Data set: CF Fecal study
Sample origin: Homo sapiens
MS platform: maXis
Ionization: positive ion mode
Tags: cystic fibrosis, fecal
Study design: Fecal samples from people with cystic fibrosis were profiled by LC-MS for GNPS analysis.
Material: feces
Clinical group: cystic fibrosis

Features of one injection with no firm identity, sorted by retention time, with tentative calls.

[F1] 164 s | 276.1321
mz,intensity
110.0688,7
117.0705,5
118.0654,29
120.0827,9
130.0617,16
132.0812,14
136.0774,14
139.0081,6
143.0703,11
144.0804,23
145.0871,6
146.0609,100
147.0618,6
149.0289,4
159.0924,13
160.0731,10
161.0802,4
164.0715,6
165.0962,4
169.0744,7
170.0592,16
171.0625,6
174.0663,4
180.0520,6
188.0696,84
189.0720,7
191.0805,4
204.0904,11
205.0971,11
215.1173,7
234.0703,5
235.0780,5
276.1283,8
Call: The ion is C14H18N3O3+. Estimated probability 1.00.
Peak formulas, by exact mass: m/z 215.1173 C13H15N2O+ loss of CH3NO2; m/z 205.0971 C11H13N2O2+ loss of C3H5NO; m/z 188.0696 C11H10NO2+ loss of C3H8N2O; m/z 170.0592 C11H8NO+ loss of C3H10N2O2; m/z 144.0804 C10H10N+ loss of C4H8N2O3; m/z 143.0703 C7H11O3+ loss of C7H7N3; m/z 132.0812 C9H10N+ loss of C5H8N2O3; m/z 118.0654 C8H8N+ loss of C6H10N2O3; m/z 117.0705 C9H9+ loss of C5H9N3O3

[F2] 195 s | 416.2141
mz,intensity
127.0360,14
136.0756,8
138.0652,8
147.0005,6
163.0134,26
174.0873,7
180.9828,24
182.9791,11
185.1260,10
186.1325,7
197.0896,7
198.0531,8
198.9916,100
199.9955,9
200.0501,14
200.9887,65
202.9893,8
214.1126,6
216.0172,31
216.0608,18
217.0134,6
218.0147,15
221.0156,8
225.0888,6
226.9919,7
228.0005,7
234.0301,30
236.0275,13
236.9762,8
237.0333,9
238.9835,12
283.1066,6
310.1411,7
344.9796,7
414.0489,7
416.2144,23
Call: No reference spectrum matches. No formula scored well. Low-mass fragments fit 138.0652 C6H8N3O+, 136.0756 C8H10NO+.

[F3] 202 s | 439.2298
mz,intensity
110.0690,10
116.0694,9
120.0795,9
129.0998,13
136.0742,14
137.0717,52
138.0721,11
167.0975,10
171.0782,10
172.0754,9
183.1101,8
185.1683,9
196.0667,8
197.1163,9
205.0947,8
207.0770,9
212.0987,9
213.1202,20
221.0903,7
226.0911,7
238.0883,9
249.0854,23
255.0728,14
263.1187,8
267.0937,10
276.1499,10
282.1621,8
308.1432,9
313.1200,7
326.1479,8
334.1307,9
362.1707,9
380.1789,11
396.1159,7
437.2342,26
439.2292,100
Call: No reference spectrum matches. No formula scored well. Low-mass fragments fit 120.0795 C8H10N+, 116.0694 C5H10NO2+. Often a marker: 120.0795 (phenylalanine immonium); isomers are possible.

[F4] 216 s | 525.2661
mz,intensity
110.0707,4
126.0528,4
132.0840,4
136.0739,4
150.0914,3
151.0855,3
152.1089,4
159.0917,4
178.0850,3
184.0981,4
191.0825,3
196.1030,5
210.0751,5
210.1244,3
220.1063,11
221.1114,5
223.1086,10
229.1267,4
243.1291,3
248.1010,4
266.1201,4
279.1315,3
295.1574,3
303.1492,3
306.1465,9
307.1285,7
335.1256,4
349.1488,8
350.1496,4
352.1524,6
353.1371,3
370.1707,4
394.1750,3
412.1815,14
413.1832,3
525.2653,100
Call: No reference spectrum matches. No formula scored well. Low-mass fragments fit 150.0914 C9H12NO+, 110.0707 C5H8N3+. Often a marker: 110.0707 (histidine immonium); isomers are possible.

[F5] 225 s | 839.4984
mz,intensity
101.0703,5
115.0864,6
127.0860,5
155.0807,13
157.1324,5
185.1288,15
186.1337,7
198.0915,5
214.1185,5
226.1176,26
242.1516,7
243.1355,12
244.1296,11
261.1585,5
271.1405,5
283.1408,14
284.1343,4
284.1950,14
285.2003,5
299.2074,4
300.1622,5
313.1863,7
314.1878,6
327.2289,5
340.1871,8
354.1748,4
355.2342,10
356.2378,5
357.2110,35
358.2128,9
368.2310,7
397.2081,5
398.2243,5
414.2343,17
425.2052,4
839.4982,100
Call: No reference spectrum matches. No formula scored well. Low-mass fragments fit 115.0864 C5H11N2O+, 101.0703 C4H9N2O+.

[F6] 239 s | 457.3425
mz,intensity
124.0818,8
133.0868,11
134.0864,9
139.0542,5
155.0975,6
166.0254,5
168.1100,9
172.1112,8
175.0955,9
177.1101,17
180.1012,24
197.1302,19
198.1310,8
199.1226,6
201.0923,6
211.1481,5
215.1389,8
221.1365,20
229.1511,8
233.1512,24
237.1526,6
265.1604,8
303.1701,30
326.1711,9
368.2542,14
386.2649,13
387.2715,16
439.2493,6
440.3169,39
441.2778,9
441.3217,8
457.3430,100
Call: Best ion formula, uncertain: C28H45N2O3+.

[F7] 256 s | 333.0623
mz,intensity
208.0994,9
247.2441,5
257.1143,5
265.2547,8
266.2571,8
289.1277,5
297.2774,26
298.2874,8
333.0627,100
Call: The ion is C12H14N4NaO4S+. This ion alone may not settle the call.

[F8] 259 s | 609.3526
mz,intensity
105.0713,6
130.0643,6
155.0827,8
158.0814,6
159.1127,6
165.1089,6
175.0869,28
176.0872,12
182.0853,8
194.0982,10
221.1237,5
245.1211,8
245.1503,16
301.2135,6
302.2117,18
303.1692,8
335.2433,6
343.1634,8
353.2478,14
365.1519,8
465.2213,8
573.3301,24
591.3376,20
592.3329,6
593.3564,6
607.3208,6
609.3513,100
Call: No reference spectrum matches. No formula scored well. Neutral losses: 2 H2O to 573.3301. Low-mass fragments fit 158.0814 C7H12NO3+, 130.0643 C9H8N+. Often a marker: 130.0643 (indole methylene); isomers are possible.

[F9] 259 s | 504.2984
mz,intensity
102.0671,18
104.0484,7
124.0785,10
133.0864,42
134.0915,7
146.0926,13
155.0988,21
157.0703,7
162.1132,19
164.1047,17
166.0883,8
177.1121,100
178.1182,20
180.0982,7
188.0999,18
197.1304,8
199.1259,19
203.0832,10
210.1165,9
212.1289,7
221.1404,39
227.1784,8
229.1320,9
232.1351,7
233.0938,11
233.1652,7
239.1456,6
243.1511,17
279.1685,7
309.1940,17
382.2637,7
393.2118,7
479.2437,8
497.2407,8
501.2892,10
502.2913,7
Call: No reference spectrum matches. No formula scored well. Low-mass fragments fit 133.0864 C6H13O3+, 104.0484 C7H6N+. Often a marker: 133.0864 (polyethylene glycol unit); isomers are possible.

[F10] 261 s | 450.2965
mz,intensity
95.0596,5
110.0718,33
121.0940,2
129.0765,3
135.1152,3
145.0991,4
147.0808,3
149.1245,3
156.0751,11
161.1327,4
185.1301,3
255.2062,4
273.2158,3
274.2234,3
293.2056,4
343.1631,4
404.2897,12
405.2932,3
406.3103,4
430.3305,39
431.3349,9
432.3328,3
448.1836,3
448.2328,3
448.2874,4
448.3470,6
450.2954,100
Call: Best ion formula, uncertain: C24H40N3O5+.

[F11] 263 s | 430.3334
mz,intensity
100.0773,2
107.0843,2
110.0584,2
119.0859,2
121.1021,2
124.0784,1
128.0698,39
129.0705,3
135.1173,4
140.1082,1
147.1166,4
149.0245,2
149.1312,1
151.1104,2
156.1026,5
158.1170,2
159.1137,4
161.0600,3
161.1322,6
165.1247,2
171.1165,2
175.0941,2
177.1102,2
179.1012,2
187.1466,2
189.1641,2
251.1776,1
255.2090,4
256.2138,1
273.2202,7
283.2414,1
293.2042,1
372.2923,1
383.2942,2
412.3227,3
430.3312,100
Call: Best ion formula, uncertain: C27H44NO3+. Estimated probability 0.77.
Peak formulas, by exact mass: m/z 430.3312 C27H44NO3+ precursor; m/z 383.2942 C26H39O2+ loss of CH5NO; m/z 273.2202 C19H29O+ loss of C8H15NO2; m/z 255.2090 C19H27+ loss of C8H17NO3; m/z 189.1641 C14H21+; m/z 171.1165 C13H15+; m/z 161.1322 C12H17+; m/z 161.0600 C10H9O2+; m/z 158.1170 C8H16NO2+; m/z 151.1104 C10H15O+; m/z 147.1166 C11H15+; m/z 135.1173 C10H15+; m/z 128.0698 C6H10NO2+; m/z 119.0859 C9H11+; m/z 107.0843 C8H11+

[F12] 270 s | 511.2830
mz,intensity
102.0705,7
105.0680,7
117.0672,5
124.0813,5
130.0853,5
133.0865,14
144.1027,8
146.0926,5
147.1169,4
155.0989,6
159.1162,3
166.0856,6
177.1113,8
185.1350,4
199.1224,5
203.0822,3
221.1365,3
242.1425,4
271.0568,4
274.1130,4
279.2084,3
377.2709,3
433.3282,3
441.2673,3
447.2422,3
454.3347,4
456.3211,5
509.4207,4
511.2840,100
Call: C26H43N2O6S+; most likely C26H42N2O6S as [M+H]+. No structure assigned. This scan alone may not settle the call. Estimated probability 0.71.
Peak formulas, by exact mass: m/z 511.2840 C26H43N2O6S+ precursor; m/z 447.2422 C25H37NO4S+•; m/z 441.2673 C24H41O5S+ loss of C2H2N2O; m/z 274.1130 C15H18N2OS+•; m/z 271.0568 C19H11S+; m/z 199.1224 C13H15N2+; m/z 185.1350 C11H21S+; m/z 166.0856 C9H12NO2+; m/z 159.1162 C12H15+; m/z 147.1169 C11H15+; m/z 130.0853 C6H12NO2+
Candidates for C26H42N2O6S [M+H]+, with the chance of each: Leukotriene d4 methyl ester, CCCCCC=CCC=CC=CC=CC(SCC(N)C(=O)NCC(=O)O)C(O)CCCC(=O)OC: 25%; none of these: 75%

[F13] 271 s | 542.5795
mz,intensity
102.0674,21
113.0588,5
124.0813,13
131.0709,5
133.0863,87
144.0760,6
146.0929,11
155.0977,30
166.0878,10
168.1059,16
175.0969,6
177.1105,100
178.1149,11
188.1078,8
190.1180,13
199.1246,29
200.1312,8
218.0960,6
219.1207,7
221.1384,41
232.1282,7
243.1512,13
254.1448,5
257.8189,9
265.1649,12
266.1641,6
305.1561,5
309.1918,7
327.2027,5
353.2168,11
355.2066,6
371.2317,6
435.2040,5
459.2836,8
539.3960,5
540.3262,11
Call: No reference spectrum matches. No formula scored well. Low-mass fragments fit 144.0760 C5H10N3O2+, 133.0863 C6H13O3+. Often a marker: 133.0863 (polyethylene glycol unit); isomers are possible.

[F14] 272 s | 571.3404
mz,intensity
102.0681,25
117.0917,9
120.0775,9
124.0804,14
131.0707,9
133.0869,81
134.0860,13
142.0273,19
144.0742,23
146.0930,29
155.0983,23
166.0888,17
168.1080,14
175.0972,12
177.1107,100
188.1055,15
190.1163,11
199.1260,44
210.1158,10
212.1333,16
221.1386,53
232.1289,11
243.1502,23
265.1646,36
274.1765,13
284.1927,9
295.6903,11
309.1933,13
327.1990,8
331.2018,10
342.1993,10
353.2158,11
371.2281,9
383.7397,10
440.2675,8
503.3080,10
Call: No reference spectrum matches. No formula scored well. Low-mass fragments fit 131.0707 C6H11O3+.

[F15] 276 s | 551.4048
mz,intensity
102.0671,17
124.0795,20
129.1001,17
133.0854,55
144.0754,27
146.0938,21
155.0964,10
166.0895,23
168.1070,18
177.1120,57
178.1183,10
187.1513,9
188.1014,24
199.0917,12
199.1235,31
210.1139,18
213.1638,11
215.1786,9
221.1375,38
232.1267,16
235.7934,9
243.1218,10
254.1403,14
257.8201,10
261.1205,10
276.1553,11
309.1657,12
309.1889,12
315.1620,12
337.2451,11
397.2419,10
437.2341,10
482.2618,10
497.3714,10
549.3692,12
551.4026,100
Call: Best ion formula, uncertain: C31H55N2O6+. This scan alone may not settle the call. Estimated probability 0.73.
Peak formulas, by exact mass: m/z 551.4026 C31H55N2O6+ precursor; m/z 497.3714 C31H49N2O3+ loss of 3 H2O; m/z 254.1403 C16H18N2O+•; m/z 243.1218 C12H19O5+; m/z 215.1786 C16H23+; m/z 213.1638 C16H21+; m/z 210.1139 C14H14N2+•; m/z 199.1235 C13H15N2+; m/z 199.0917 C5H15N2O6+
Candidates, with the chance of each: Murecholamide, CC(=O)N(O)CCCCCNC(=O)CCC(C)C1CCC2C3C(O)CC4CC(O)CCC4(C)C3CC(O)C12C as [M+H]+: 13%; CC(CCC(=O)NC1CCCC(C(=O)O)C1)C1CCC2C3C(O)CC4CC(O)CCC4(C)C3CC(O)C12C as [M+NH4]+: 3%; none of these: 84%

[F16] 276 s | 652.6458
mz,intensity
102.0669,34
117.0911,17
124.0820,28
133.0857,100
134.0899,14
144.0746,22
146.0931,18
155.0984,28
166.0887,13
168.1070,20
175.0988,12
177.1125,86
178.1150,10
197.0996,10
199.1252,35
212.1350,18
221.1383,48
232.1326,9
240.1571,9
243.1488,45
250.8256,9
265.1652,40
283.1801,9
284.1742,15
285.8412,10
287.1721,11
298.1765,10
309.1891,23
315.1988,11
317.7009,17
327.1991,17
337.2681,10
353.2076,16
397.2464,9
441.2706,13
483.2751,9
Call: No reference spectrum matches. No formula scored well. Low-mass fragments fit 133.0857 C6H13O3+, 117.0911 C6H13O2+. Often a marker: 133.0857 (polyethylene glycol unit); isomers are possible.
